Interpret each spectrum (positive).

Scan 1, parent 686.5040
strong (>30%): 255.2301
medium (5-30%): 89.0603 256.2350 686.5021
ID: [M+NH4]+ of C34H68O12; a weak lead is CCCCCCCCCCCCCC(=O)OCCOCCOCCOCCOCCOCCOCCOCCOCCOCCO or something close to it. Class: Fatty Acyls. tR 5.0 min.
Structure candidates for C34H68O12 [M+NH4]+, most likely first: CCCCCCCCCCCCCC(=O)OCCOCCOCCOCCOCCOCCOCCOCCOCCOCCO: 0.60; none of these: 0.40
Assigned peaks: 89.0603 C4H9O2+; 255.2301 C16H31O2+; 686.5021 C34H72NO12+ precursor

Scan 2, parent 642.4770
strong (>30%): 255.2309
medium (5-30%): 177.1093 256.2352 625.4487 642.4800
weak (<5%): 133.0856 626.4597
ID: [M+NH4]+ of C32H64O11; probably CCCCCCCCCCCCCC(=O)OCCOCCOCCOCCOCCOCCOCCOCCOCCO or a near isomer. Class: Fatty Acyls. tR 5.1 min.
Structure candidates for C32H64O11 [M+NH4]+, most likely first: CCCCCCCCCCCCCC(=O)OCCOCCOCCOCCOCCOCCOCCOCCOCCO: 0.71; none of these: 0.29
Assigned peaks: 133.0856 C6H13O3+; 255.2309 C16H31O2+; 625.4487 C32H65O11+ loss of NH3; 642.4800 C32H68NO11+ precursor

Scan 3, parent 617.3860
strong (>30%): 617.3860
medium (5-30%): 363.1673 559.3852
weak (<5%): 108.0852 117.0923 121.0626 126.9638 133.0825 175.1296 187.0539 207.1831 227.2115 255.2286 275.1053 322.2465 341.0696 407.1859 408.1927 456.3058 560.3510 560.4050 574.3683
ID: Composition C30H58NaO11+; not identified further. This scan alone may not settle the call. tR 5.1 min.

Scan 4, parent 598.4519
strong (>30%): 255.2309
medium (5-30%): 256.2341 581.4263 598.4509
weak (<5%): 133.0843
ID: [M+NH4]+ of C30H60O10; probably CCCCCCCCCCCCCC(=O)OCCOCCOCCOCCOCCOCCOCCOCCO or a near isomer. Class: Fatty Acyls. tR 5.1 min.
Structure candidates for C30H60O10 [M+NH4]+, most likely first: CCCCCCCCCCCCCC(=O)OCCOCCOCCOCCOCCOCCOCCOCCO: 0.74; none of these: 0.26
Assigned peaks: 255.2309 C16H31O2+; 581.4263 C30H61O10+ loss of NH3; 598.4509 C30H64NO10+ precursor

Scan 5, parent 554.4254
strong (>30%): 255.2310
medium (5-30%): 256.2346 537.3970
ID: [M+NH4]+ of C28H56O9; probably CCCCCCCCCCCCCC(=O)OCCOCCOCCOCCOCCOCCOCCO or a near isomer. Class: Fatty Acyls. tR 5.1 min.
Structure candidates for C28H56O9 [M+NH4]+, most likely first: CCCCCCCCCCCCCC(=O)OCCOCCOCCOCCOCCOCCOCCO: 0.74; none of these: 0.26
Assigned peaks: 255.2310 C16H31O2+; 537.3970 C28H57O9+ loss of NH3

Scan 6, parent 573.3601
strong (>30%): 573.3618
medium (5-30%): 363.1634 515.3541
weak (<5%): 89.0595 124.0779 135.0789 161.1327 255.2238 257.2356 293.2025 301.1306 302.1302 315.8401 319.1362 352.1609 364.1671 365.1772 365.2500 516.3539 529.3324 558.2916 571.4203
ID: Ion C28H54NaO10+, likely [M+Na]+ of C28H54O10; structure open. This scan alone may not settle the call. tR 5.1 min.
Structure candidates for C28H54O10 [M+Na]+, most likely first: CCCCCCCCCCCCCC(=O)OCCOCCOCCOCCOCCOCCOCC(=O)O (in silico): 0.18; none of these: 0.82
Assigned peaks: 89.0595 C4H9O2+; 135.0789 C7H12NaO+; 161.1327 C12H17+; 319.1362 C12H24NaO8+; 365.1772 C14H30NaO9+; 529.3324 C26H50NaO9+ loss of C2H4O; 573.3618 C28H54NaO10+ precursor

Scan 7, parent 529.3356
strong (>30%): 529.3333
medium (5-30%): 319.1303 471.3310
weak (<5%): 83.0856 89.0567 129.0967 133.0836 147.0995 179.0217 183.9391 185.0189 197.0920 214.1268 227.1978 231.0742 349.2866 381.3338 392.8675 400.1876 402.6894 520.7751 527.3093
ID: Composition C26H50NaO9+; not identified further. This scan alone may not settle the call. tR 5.2 min.

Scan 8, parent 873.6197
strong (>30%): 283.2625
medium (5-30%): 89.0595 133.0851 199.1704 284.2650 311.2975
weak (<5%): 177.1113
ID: [M+H]+ of C44H88O16; a weak lead is CCCCCCCCCCCCCCCC(=O)OCCOCCOCCOCCOCCOCCOCCOCCOCCOCCOCCOCCOCCOCCO or something close to it. tR 5.5 min.
Structure candidates for C44H88O16 [M+H]+, most likely first: CCCCCCCCCCCCCCCC(=O)OCCOCCOCCOCCOCCOCCOCCOCCOCCOCCOCCOCCOCCOCCO: 0.60; none of these: 0.40
Assigned peaks: 89.0595 C4H9O2+; 133.0851 C6H13O3+; 177.1113 C8H17O4+; 199.1704 C12H23O2+; 283.2625 C18H35O2+

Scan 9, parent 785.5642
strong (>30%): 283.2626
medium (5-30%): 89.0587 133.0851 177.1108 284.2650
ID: Ion formula probably C40H81O14+. tR 5.5 min.
Assigned peaks: 89.0587 C4H9O2+; 133.0851 C6H13O3+; 283.2626 C18H35O2+

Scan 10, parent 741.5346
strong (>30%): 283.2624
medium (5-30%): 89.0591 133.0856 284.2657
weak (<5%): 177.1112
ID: [M+H]+ of C38H76O13; probably CCCCCCCCCCCCCCCC(=O)OCCOCCOCCOCCOCCOCCOCCOCCOCCOCCOCCO or a near isomer. tR 5.6 min.
Structure candidates for C38H76O13 [M+H]+, most likely first: CCCCCCCCCCCCCCCC(=O)OCCOCCOCCOCCOCCOCCOCCOCCOCCOCCOCCO: 0.74; none of these: 0.26
Assigned peaks: 89.0591 C4H9O2+; 133.0856 C6H13O3+; 177.1112 C8H17O4+; 283.2624 C18H35O2+

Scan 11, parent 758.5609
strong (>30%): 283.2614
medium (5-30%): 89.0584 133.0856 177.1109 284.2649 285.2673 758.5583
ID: [M+NH4]+ of C38H76O13; a weak lead is CCCCCCCCCCCCCCCC(=O)OCCOCCOCCOCCOCCOCCOCCOCCOCCOCCOCCO or something close to it. tR 5.6 min.
Structure candidates for C38H76O13 [M+NH4]+, most likely first: CCCCCCCCCCCCCCCC(=O)OCCOCCOCCOCCOCCOCCOCCOCCOCCOCCOCCO: 0.46; none of these: 0.54
Assigned peaks: 133.0856 C6H13O3+; 177.1109 C8H17O4+; 283.2614 C18H35O2+; 758.5583 C38H80NO13+ precursor

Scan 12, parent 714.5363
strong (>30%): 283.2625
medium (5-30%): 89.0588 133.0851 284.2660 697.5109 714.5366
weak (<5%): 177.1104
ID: [M+NH4]+ of C36H72O12; a weak lead is CCCCCCCCCCCCCCCC(=O)OCCOCCOCCOCCOCCOCCOCCOCCOCCOCCO or something close to it. Class: Fatty Acyls. tR 5.6 min.
Structure candidates for C36H72O12 [M+NH4]+, most likely first: CCCCCCCCCCCCCCCC(=O)OCCOCCOCCOCCOCCOCCOCCOCCOCCOCCO: 0.63; none of these: 0.37
Assigned peaks: 89.0588 C4H9O2+; 133.0851 C6H13O3+; 283.2625 C18H35O2+; 697.5109 C36H73O12+ loss of NH3; 714.5366 C36H76NO12+ precursor

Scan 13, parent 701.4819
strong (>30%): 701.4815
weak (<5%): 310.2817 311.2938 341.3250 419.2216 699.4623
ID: Composition C36H70NaO11+; not identified further. This ion alone may not settle the call. tR 5.8 min.

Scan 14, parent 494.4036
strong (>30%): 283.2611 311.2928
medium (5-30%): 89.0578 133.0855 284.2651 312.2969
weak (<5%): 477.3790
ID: Composition C26H56NO7+; not identified further. Some main peaks are unassigned, so the spectrum may be mixed. tR 6.0 min.

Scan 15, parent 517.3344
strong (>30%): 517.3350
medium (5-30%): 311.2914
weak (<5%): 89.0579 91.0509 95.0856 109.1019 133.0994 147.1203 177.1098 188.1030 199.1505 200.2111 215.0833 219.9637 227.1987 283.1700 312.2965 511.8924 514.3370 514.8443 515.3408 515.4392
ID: No confident formula. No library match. tR 6.0 min.

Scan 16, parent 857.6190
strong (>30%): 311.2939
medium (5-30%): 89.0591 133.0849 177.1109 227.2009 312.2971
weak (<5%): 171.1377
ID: Ion formula probably C44H89O15+. tR 6.1 min.
Assigned peaks: 89.0591 C4H9O2+; 133.0849 C6H13O3+; 171.1377 C10H19O2+; 177.1109 C8H17O4+; 227.2009 C14H27O2+; 311.2939 C20H39O2+

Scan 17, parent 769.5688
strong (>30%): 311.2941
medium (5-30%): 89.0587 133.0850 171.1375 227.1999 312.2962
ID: Ion formula probably C40H81O13+. tR 6.2 min.
Assigned peaks: 89.0587 C4H9O2+; 133.0850 C6H13O3+; 171.1375 C10H19O2+; 227.1999 C14H27O2+; 311.2941 C20H39O2+

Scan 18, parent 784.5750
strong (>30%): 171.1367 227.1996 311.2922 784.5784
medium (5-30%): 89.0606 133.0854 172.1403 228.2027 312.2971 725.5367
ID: [M+NH4]+ of C40H78O13; a weak lead is CCCCCCCCCCCC(=O)OCCOCCOCCOCCOCCOCCOCCOCCOCCOCCOC(=O)CCCCCCC or something close to it. tR 6.3 min.
Structure candidates for C40H78O13 [M+NH4]+, most likely first: CCCCCCCCCCCC(=O)OCCOCCOCCOCCOCCOCCOCCOCCOCCOCCOC(=O)CCCCCCC: 0.65; CCCCCCCCCCCC(=O)OCCOCCOCCOCCOCCOCCOCCOCCOCCOCCOC(=O)C(CC)CCCC: 0.05; none of these: 0.30
Assigned peaks: 89.0606 C4H9O2+; 133.0854 C6H13O3+; 171.1367 C10H19O2+; 227.1996 C14H27O2+; 311.2922 C20H39O2+; 725.5367 C38H77O12+ loss of C2H5NO; 784.5784 C40H82NO13+ precursor

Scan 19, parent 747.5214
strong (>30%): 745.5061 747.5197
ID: Ion formula probably C38H76NaO12+. This ion alone may not settle the call. tR 6.3 min.

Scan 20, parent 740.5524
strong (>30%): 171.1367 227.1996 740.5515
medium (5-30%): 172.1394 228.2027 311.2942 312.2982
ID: [M+NH4]+ of C38H74O12; a weak lead is CCCCCCCCCCCC(=O)OCCOCCOCCOCCOCCOCCOCCOCCOCCOC(=O)CCCCCCC or something close to it. tR 6.3 min.
Structure candidates for C38H74O12 [M+NH4]+, most likely first: CCCCCCCCCCCC(=O)OCCOCCOCCOCCOCCOCCOCCOCCOCCOC(=O)CCCCCCC: 0.70; CCCCCCCCCCCC(=O)OCCOCCOCCOCCOCCOCCOCCOCCOCCOC(=O)C(CC)CCCC: 0.06; none of these: 0.24
Assigned peaks: 171.1367 C10H19O2+; 227.1996 C14H27O2+; 311.2942 C20H39O2+; 740.5515 C38H78NO12+ precursor

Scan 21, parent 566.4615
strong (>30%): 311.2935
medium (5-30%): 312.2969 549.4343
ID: [M+NH4]+ of C30H60O8; probably CCCCCCCCCCCCCCCCCC(=O)OCCOCCOCCOCCOCCOCCO or a near isomer. Class: Fatty Acyls. tR 6.6 min.
Structure candidates for C30H60O8 [M+NH4]+, most likely first: CCCCCCCCCCCCCCCCCC(=O)OCCOCCOCCOCCOCCOCCO: 0.72; none of these: 0.28
Assigned peaks: 311.2935 C20H39O2+; 549.4343 C30H61O8+ loss of NH3

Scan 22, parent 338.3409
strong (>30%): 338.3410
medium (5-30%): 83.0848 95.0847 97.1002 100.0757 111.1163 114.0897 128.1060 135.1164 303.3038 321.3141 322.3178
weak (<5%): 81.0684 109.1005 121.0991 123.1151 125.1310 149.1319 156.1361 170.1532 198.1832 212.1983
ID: A weak lead: FA 22:1 amide, C22H43NO, [M+H]+. tR 6.7 min.
Assigned peaks: 83.0848 C6H11+; 95.0847 C7H11+; 97.1002 C7H13+; 100.0757 C5H10NO+; 109.1005 C8H13+; 111.1163 C8H15+; 128.1060 C7H14NO+; 135.1164 C10H15+; 149.1319 C11H17+ loss of C11H27NO; 170.1532 C10H20NO+ loss of C12H24; 303.3038 C22H39+ loss of H2O + NH3; 321.3141 C22H41O+ loss of NH3; 338.3410 C22H44NO+ precursor

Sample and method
Organism or sample type: Homo sapiens
Mass spectrometer: maXis
Run details: method: RP C18 LC-MS/MS positive, maXis qTOF; extract: 90% ethanol; material: feces (swab extract)
Dataset: AMG 500 antibiotics 09222016
Accession: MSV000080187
